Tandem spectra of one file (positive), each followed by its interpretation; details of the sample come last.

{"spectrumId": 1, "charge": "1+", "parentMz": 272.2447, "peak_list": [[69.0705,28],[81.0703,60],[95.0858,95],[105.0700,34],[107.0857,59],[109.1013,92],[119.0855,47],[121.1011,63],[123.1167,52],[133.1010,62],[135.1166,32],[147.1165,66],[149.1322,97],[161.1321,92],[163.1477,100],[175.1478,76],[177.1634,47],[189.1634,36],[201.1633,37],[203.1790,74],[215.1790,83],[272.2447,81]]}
Unassigned. Eluted at 3450 s.

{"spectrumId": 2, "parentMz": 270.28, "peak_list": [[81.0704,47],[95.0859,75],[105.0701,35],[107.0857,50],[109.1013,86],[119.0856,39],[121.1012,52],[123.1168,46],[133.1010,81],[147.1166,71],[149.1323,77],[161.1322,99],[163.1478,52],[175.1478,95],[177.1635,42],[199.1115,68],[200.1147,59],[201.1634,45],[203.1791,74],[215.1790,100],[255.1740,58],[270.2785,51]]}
No confident match or formula. Eluted at 3447 s.

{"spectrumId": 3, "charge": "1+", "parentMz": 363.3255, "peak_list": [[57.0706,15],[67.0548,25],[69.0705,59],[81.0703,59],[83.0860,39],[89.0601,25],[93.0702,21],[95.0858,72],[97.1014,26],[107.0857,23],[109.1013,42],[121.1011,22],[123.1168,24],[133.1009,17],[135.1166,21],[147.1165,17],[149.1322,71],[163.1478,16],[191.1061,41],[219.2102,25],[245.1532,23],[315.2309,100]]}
By mass alone: 163.1478 C12H19+, 149.1322 C11H17+, 147.1165 C11H15+, 135.1166 C10H15+, 133.1009 C10H13+, 123.1168 C9H15+, 109.1013 C8H13+, 107.0857 C8H11+, 97.1014 C7H13+, 95.0858 C7H11+, 93.0702 C7H9+, 89.0601 C4H9O2+. Often a marker: 89.0601 (polyethylene glycol unit); isomers are possible. Eluted at 3446 s.

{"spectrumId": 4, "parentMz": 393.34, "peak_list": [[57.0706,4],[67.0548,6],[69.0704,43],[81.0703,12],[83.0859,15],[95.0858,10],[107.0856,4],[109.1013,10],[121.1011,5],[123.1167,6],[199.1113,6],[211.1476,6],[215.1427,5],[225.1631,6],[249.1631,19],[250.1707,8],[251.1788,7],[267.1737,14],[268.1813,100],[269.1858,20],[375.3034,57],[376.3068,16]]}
By mass alone: 123.1167 C9H15+, 109.1013 C8H13+, 95.0858 C7H11+. Eluted at 3449 s.

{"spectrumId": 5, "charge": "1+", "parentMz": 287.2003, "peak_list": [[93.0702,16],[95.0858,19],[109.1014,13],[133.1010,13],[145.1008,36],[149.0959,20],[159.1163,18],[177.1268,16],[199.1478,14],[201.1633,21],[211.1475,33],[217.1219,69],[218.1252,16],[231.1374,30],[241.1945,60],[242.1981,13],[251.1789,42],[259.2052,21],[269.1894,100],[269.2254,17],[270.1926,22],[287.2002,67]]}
By mass alone: 159.1163 C12H15+, 149.0959 C10H13O+, 145.1008 C11H13+, 133.1010 C10H13+, 109.1014 C8H13+, 95.0858 C7H11+, 93.0702 C7H9+. Eluted at 3446 s.

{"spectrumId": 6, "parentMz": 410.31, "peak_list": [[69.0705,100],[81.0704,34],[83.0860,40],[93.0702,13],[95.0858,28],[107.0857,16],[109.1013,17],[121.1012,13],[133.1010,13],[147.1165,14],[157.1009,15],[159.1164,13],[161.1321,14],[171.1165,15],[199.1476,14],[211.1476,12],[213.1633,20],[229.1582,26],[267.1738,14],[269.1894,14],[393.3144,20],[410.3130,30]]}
By mass alone: 171.1165 C13H15+, 161.1321 C12H17+, 159.1164 C12H15+, 157.1009 C12H13+, 147.1165 C11H15+, 133.1010 C10H13+, 109.1013 C8H13+, 107.0857 C8H11+, 95.0858 C7H11+, 93.0702 C7H9+. Eluted at 3448 s.

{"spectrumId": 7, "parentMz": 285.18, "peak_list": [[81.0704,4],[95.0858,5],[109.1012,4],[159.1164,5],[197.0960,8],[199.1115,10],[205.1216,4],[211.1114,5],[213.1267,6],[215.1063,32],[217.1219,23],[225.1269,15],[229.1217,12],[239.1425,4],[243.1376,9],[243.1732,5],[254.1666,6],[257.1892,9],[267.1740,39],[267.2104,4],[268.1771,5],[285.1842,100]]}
By mass alone: 109.1012 C8H13+, 95.0858 C7H11+. Eluted at 3447 s.

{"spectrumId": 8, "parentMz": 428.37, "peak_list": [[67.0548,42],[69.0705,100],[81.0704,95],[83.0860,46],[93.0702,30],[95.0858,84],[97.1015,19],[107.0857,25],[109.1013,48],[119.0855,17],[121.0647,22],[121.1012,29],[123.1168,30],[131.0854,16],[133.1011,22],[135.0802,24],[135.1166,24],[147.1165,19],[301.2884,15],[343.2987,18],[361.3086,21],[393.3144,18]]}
By mass alone: 147.1165 C11H15+, 135.1166 C10H15+, 135.0802 C9H11O+, 133.1011 C10H13+, 131.0854 C10H11+, 123.1168 C9H15+, 121.0647 C8H9O+, 119.0855 C9H11+, 109.1013 C8H13+, 107.0857 C8H11+, 97.1015 C7H13+, 95.0858 C7H11+, 93.0702 C7H9+. Eluted at 3448 s.

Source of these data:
Source: Aspergillus wentii
Instrument: Q Exactive
Dataset: FAC-MS A terreus
